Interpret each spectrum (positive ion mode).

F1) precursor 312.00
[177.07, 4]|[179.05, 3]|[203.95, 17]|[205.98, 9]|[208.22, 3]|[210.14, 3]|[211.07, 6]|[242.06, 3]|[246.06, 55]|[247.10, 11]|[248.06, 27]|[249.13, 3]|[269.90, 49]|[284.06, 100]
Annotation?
Likely inorganic or metal-containing ion. This scan alone may not settle the call. Confidence 0.78. Observed at 1.5 min. Energy setting: 35.

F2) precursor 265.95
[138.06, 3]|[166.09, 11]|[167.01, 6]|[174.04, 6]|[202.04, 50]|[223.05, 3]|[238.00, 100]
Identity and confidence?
Likely inorganic or metal-containing ion. This scan alone may not settle the call. Confidence 0.78. Observed at 1.4 min. Energy setting: 35.

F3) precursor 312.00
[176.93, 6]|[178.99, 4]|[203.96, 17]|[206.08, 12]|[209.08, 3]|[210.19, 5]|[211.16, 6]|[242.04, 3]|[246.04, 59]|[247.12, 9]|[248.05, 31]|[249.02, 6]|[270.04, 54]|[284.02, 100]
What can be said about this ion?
Likely inorganic or metal-containing ion. This scan alone may not settle the call. Confidence 0.78. Observed at 1.4 min. Energy setting: 35.

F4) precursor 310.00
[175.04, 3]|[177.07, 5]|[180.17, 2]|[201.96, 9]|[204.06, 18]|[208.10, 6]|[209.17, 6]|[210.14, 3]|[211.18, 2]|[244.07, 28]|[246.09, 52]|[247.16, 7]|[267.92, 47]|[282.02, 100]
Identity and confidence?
Likely inorganic or metal-containing ion. This scan alone may not settle the call. Confidence 0.78. Observed at 1.4 min. Energy setting: 35.

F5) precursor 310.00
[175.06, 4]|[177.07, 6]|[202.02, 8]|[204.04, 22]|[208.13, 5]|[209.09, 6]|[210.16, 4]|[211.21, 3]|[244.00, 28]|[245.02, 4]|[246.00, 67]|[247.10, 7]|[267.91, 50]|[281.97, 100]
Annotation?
Likely inorganic or metal-containing ion. This scan alone may not settle the call. Confidence 0.78. Observed at 1.5 min. Energy setting: 35.

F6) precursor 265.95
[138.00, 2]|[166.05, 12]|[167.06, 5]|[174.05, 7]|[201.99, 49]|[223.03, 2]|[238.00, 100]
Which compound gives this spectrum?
Likely inorganic or metal-containing ion. This scan alone may not settle the call. Confidence 0.78. Observed at 1.4 min. Energy setting: 35.

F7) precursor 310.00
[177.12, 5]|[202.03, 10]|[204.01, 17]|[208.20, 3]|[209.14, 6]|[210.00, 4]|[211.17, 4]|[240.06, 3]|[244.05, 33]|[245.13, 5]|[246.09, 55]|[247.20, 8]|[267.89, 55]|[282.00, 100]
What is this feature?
Likely inorganic or metal-containing ion. This scan alone may not settle the call. Confidence 0.78. Observed at 1.3 min. Energy setting: 35.

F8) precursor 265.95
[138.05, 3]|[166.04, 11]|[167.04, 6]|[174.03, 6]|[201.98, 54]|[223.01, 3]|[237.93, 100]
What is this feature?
Likely inorganic or metal-containing ion. This scan alone may not settle the call. Confidence 0.77. Observed at 1.4 min. Energy setting: 35.

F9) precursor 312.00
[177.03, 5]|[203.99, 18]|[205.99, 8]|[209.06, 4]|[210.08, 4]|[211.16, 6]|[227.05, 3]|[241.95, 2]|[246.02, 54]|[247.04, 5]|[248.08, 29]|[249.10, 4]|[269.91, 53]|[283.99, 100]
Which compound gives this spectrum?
Likely inorganic or metal-containing ion. This scan alone may not settle the call. Confidence 0.78. Observed at 1.3 min. Energy setting: 35.

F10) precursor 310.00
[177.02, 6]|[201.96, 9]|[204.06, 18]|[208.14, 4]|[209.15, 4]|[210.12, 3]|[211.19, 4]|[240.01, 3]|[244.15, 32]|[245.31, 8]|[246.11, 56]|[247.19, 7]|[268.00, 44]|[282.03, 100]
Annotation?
Likely inorganic or metal-containing ion. This scan alone may not settle the call. Confidence 0.78. Observed at 1.3 min. Energy setting: 35.

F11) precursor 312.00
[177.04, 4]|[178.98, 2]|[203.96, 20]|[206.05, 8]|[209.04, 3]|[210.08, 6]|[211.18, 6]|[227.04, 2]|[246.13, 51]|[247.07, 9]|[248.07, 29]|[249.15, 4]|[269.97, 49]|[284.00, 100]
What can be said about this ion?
Likely inorganic or metal-containing ion. This scan alone may not settle the call. Confidence 0.78. Observed at 1.5 min. Energy setting: 35.

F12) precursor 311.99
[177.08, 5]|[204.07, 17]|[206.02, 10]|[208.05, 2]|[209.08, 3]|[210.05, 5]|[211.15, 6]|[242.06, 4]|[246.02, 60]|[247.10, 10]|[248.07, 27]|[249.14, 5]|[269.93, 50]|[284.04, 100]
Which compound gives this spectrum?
Likely inorganic or metal-containing ion. This scan alone may not settle the call. Confidence 0.78. Observed at 1.3 min. Energy setting: 35.

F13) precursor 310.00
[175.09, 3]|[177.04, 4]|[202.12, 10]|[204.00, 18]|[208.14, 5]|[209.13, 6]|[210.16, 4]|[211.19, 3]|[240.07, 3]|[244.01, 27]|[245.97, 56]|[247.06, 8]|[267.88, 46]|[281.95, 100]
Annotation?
Likely inorganic or metal-containing ion. This scan alone may not settle the call. Confidence 0.78. Observed at 1.6 min. Energy setting: 35.

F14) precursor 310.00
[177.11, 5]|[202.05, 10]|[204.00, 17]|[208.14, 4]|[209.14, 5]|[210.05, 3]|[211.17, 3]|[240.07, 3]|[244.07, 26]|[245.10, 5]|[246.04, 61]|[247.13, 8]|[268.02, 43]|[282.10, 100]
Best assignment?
Likely inorganic or metal-containing ion. This scan alone may not settle the call. Confidence 0.78. Observed at 1.4 min. Energy setting: 35.

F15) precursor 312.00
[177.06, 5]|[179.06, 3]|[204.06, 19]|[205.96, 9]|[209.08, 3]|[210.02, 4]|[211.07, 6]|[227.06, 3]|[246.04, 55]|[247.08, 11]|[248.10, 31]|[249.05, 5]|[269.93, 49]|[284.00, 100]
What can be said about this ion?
Likely inorganic or metal-containing ion. This scan alone may not settle the call. Confidence 0.78. Observed at 1.4 min. Energy setting: 35.

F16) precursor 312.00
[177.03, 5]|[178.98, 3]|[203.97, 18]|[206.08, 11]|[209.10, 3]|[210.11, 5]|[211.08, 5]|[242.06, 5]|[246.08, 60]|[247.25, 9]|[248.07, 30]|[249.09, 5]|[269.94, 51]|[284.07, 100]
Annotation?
Likely inorganic or metal-containing ion. This scan alone may not settle the call. Confidence 0.78. Observed at 1.6 min. Energy setting: 35.

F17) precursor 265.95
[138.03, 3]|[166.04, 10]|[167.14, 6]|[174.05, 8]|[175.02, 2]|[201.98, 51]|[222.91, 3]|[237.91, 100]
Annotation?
Likely inorganic or metal-containing ion. This scan alone may not settle the call. Confidence 0.78. Observed at 1.5 min. Energy setting: 35.

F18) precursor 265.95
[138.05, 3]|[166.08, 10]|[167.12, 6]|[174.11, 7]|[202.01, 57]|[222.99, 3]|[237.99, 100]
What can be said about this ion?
Likely inorganic or metal-containing ion. This scan alone may not settle the call. Confidence 0.78. Observed at 1.5 min. Energy setting: 35.

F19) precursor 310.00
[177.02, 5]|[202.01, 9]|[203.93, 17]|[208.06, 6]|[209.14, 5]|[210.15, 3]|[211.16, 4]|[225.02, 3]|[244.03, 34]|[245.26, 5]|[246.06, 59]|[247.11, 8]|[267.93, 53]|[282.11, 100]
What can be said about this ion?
Likely inorganic or metal-containing ion. This scan alone may not settle the call. Confidence 0.78. Observed at 1.5 min. Energy setting: 35.

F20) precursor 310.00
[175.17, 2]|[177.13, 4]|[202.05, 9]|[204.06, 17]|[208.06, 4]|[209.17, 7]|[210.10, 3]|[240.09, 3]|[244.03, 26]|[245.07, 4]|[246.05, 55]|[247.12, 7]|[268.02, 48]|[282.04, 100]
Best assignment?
Likely inorganic or metal-containing ion. This scan alone may not settle the call. Confidence 0.78. Observed at 1.5 min. Energy setting: 35.

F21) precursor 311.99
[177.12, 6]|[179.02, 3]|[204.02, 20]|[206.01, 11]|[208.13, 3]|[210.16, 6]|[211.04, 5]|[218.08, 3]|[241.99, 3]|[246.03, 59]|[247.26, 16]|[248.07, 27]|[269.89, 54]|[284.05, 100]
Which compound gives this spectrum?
Likely inorganic or metal-containing ion. This scan alone may not settle the call. Confidence 0.78. Observed at 1.6 min. Energy setting: 35.

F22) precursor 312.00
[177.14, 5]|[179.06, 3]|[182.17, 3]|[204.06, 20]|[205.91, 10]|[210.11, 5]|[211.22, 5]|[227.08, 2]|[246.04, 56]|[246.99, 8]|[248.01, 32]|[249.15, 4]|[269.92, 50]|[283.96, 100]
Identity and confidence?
Likely inorganic or metal-containing ion. This scan alone may not settle the call. Confidence 0.78. Observed at 1.5 min. Energy setting: 35.

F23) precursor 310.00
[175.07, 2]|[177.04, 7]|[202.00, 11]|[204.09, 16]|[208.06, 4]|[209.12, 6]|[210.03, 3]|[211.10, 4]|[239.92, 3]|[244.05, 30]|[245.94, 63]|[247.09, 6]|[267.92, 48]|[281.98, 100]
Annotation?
Likely inorganic or metal-containing ion. This scan alone may not settle the call. Confidence 0.78. Observed at 1.4 min. Energy setting: 35.

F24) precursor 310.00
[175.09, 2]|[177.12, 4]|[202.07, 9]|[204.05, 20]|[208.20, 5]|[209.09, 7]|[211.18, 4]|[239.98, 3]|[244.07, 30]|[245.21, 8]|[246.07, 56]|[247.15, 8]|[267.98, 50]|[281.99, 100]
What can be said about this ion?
Likely inorganic or metal-containing ion. This scan alone may not settle the call. Confidence 0.78. Observed at 1.5 min. Energy setting: 35.

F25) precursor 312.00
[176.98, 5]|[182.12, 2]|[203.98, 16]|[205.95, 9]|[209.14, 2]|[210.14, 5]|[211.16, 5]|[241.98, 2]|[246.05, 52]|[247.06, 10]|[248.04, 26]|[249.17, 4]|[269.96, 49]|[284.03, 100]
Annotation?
Likely inorganic or metal-containing ion. This scan alone may not settle the call. Confidence 0.78. Observed at 1.4 min. Energy setting: 35.

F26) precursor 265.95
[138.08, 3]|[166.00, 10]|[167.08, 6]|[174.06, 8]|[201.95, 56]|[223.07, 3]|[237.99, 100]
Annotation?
Likely inorganic or metal-containing ion. This scan alone may not settle the call. Confidence 0.78. Observed at 1.3 min. Energy setting: 35.

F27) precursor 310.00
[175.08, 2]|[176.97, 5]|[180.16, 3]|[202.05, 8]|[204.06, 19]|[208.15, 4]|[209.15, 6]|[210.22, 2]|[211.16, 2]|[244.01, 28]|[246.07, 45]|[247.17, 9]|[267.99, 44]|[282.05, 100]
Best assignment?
Likely inorganic or metal-containing ion. This scan alone may not settle the call. Confidence 0.78. Observed at 1.4 min. Energy setting: 35.

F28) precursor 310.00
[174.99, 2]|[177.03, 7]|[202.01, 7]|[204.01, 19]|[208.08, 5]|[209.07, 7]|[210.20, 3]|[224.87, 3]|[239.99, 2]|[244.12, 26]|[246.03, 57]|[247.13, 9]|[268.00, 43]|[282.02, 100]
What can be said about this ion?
Likely inorganic or metal-containing ion. This scan alone may not settle the call. Confidence 0.78. Observed at 1.3 min. Energy setting: 35.

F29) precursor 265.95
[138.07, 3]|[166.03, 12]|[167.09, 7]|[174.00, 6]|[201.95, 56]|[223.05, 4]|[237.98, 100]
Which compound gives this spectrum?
Likely inorganic or metal-containing ion. This scan alone may not settle the call. Confidence 0.78. Observed at 1.4 min. Energy setting: 35.

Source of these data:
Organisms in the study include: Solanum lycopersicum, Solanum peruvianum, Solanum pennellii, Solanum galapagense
Acquired on: LTQ-FT (Thermo Fisher Scientific)
Run details: organism: Solanum pennellii; cultivar: LA0716; tissue: fruit
Study: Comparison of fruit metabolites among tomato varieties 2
